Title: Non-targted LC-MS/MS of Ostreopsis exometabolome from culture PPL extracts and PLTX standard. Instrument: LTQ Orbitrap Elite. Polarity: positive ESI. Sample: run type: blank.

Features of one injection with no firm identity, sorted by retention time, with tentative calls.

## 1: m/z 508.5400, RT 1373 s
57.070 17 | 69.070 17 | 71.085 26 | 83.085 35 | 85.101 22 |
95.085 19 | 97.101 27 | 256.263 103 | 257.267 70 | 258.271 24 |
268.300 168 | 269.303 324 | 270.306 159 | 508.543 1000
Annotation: Best ion formula, uncertain: C34H68NO+. What was isolated is the M+2 isotope of that ion.

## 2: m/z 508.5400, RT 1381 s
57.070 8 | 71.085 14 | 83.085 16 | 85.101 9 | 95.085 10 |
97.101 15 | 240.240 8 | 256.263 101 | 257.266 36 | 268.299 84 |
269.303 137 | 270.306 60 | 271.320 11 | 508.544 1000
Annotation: Small ions: 97.101 C7H13+, 95.085 C7H11+, 85.101 C6H13+, 83.085 C6H11+, 71.085 C5H11+, 57.070 C4H9+. No formula scored well. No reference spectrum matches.

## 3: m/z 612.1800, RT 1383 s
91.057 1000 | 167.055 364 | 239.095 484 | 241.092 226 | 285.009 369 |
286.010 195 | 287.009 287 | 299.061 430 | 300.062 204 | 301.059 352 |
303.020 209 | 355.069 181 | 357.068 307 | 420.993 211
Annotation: No formula scored well. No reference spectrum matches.
